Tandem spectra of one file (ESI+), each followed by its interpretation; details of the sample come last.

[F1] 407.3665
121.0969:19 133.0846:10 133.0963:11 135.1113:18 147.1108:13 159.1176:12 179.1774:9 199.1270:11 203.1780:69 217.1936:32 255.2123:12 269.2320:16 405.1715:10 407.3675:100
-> Ion formula C30H47+; adduct and structure open. This scan alone may not settle the call. Retention time: 6.4 min.

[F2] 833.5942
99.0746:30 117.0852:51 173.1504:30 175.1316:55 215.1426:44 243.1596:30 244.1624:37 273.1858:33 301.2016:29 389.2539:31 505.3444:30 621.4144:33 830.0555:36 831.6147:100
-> Best ion formula, uncertain: C48H83NO8P+. The selected precursor is its M+1 isotope peak. Retention time: 6.5 min.

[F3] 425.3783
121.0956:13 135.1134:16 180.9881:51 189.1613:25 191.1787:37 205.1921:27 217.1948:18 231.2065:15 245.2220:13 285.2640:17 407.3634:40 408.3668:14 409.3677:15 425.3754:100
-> Ion formula C30H49O+; adduct and structure open. Retention time: 6.5 min.

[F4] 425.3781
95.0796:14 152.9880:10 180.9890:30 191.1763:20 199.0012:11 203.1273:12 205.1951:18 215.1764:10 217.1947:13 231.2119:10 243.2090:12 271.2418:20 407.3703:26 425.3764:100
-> Ion formula C30H49O+; adduct and structure open. Retention time: 6.5 min.

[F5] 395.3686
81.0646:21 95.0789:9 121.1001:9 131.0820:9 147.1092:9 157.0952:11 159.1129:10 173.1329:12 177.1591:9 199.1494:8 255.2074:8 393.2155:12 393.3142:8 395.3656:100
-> Ion formula C29H47+; adduct and structure open. This scan alone may not settle the call. Retention time: 6.5 min.

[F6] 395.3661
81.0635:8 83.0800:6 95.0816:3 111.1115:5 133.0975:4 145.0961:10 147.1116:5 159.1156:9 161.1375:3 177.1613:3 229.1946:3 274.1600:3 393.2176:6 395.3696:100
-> Ion formula C29H47+; adduct and structure open. This scan alone may not settle the call. Retention time: 6.5 min.

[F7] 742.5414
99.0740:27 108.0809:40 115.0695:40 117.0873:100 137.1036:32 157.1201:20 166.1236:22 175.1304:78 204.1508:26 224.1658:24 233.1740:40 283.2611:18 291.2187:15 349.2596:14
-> Low-mass fragments fit 166.1236 C10H16NO+, 108.0809 C7H10N+. Formula: undetermined. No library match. Retention time: 6.6 min.

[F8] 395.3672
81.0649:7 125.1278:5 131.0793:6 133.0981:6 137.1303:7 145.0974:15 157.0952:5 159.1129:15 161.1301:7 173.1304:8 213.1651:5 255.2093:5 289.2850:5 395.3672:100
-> Best ion formula, uncertain: C29H47+. Retention time: 6.7 min.

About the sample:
Organism or sample type: Homo sapiens
Mass spectrometer: maXis
Material: skin
Clinical group: healthy
Study: DrugMetabolism
Repository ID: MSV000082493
